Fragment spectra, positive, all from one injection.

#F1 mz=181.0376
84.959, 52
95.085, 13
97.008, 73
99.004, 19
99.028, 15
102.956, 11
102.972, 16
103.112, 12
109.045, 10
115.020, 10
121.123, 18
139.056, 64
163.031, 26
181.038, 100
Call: Likely calcium adduct ion: CaC5H12NO2Na+. (p = 0.79). tR 165 s.

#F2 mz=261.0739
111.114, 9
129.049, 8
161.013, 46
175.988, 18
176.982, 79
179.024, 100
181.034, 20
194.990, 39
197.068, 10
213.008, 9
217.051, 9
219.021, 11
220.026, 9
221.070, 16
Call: Likely metal adduct ion. (p = 0.70). tR 190 s.

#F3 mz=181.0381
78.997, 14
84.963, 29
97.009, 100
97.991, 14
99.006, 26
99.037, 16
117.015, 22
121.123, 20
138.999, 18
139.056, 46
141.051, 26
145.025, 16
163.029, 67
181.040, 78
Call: Likely calcium adduct ion: CaC5H12NO2Na+. (p = 0.79). tR 199 s.

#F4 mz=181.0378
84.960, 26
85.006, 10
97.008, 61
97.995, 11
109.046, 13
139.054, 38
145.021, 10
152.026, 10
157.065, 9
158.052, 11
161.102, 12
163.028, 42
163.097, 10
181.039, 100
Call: Likely calcium adduct ion: CaC5H12NO2Na+. This scan alone may not settle the call. (p = 0.77). tR 170 s.

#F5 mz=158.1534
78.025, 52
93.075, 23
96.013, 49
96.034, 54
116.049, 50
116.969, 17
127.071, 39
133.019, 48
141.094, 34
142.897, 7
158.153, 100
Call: Tentative composition C9H20NO+. This scan alone may not settle the call. tR 177 s.

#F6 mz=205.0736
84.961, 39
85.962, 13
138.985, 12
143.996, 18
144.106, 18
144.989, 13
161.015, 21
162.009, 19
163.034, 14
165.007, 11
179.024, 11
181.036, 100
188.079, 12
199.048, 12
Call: Likely metal adduct ion. This scan alone may not settle the call. (p = 0.81). tR 154 s.

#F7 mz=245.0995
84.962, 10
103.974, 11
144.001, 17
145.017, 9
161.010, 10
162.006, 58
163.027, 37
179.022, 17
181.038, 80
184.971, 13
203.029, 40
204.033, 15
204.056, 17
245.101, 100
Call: Likely calcium adduct ion: CaC9H21N2OS+. (p = 0.65). tR 123 s.

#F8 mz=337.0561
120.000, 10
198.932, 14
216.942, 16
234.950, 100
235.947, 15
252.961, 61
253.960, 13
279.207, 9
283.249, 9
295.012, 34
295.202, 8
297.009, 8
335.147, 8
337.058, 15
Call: Likely inorganic or metal-containing ion. (p = 0.80). tR 188 s.

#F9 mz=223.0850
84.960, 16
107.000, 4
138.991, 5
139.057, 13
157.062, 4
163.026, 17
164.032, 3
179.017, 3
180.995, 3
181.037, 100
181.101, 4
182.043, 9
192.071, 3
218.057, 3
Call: Likely metal adduct ion. (p = 0.83). tR 183 s.

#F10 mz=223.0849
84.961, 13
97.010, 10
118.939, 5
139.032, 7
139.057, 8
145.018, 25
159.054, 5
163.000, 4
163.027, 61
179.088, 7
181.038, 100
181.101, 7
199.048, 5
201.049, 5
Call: Likely metal adduct ion. (p = 0.83). tR 185 s.

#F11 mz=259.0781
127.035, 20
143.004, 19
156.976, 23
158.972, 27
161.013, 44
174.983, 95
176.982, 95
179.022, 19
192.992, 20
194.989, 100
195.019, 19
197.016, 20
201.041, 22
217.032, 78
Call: Precursor loses C3H6 to 217.032, C5H8O4 to 127.035. tR 121 s.

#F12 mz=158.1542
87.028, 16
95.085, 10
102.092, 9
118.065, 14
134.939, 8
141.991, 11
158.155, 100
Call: Tentative composition C9H20NO+. tR 145 s.

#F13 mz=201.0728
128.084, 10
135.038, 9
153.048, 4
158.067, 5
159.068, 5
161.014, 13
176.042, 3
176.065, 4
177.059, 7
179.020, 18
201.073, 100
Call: Likely inorganic or metal-containing ion. This scan alone may not settle the call. (p = 0.53). tR 190 s.

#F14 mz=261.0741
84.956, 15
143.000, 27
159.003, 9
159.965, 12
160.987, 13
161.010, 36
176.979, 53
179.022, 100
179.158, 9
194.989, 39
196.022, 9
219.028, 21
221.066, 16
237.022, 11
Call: Likely metal adduct ion. (p = 0.70). tR 182 s.

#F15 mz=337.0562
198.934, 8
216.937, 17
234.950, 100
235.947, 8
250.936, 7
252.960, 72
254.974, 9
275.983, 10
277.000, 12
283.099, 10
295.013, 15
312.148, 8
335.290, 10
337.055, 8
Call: Likely inorganic or metal-containing ion. (p = 0.80). tR 189 s.

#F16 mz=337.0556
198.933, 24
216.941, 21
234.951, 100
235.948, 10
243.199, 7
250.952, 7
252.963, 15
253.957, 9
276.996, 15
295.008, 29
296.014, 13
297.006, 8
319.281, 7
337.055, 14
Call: Likely inorganic or metal-containing ion. (p = 0.80). tR 155 s.

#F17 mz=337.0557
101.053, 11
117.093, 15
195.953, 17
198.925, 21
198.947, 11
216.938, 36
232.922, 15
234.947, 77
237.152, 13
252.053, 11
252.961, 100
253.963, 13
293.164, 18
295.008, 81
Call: Likely inorganic or metal-containing ion. This scan alone may not settle the call. (p = 0.78). tR 157 s.

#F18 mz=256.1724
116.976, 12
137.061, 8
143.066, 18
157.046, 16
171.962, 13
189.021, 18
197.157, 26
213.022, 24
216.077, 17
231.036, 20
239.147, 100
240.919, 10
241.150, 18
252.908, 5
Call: Tentative composition C10H26NO6+. This scan alone may not settle the call. tR 139 s.

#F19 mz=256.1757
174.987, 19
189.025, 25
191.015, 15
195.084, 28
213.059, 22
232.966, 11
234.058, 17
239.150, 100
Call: Precursor loses NH3 to 239.150. tR 192 s.

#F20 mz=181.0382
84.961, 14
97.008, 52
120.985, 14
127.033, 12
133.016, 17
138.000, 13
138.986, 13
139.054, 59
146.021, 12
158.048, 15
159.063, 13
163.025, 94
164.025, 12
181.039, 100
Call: Likely calcium adduct ion: CaC5H12NO2Na+. (p = 0.79). tR 126 s.

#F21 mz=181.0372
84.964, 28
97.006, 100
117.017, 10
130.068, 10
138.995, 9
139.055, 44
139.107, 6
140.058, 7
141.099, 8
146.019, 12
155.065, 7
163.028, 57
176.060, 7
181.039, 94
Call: Likely calcium adduct ion: CaC5H12NO2Na+. (p = 0.79). tR 162 s.

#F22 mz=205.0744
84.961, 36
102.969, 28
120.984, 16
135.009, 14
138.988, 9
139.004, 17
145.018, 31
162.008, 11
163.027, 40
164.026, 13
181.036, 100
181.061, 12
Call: Likely metal adduct ion. (p = 0.83). tR 151 s.

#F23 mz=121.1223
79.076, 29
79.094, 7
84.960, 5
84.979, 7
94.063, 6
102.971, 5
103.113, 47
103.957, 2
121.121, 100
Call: Precursor loses C3H6 to 79.076. Fragments with one fitting formula: 103.113 C6H15O+. tR 149 s.

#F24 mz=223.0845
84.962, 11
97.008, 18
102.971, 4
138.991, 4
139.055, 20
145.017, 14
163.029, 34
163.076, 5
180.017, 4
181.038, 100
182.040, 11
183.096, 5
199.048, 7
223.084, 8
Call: Likely metal adduct ion. (p = 0.83). tR 154 s.

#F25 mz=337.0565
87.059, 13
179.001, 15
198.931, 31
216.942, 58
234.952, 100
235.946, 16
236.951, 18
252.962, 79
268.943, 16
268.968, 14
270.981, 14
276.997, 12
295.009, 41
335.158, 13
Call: Likely inorganic or metal-containing ion. (p = 0.80). tR 119 s.

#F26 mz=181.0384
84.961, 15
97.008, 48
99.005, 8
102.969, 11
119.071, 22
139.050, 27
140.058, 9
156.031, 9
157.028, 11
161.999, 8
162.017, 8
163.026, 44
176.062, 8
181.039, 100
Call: Likely calcium adduct ion: CaC5H12NO2Na+. (p = 0.79). tR 160 s.

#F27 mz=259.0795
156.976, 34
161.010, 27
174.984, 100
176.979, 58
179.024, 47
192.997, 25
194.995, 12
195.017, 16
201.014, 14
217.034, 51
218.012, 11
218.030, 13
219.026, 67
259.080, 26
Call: Likely iron adduct ion: FeC11H23OS+. (p = 0.54). tR 138 s.

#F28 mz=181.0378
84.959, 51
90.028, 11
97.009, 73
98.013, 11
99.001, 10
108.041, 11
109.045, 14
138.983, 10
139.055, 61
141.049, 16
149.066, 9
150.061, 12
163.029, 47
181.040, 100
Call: Likely calcium adduct ion: CaC5H12NO2Na+. (p = 0.79). tR 169 s.

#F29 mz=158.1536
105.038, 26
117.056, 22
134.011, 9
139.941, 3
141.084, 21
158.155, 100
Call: Tentative composition C9H20NO+. tR 145 s.

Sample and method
MS platform: maXis
Run type: blank
Method: C18 reverse phase, ESI positive, maXis
Study: Shiseido skin samples
Repository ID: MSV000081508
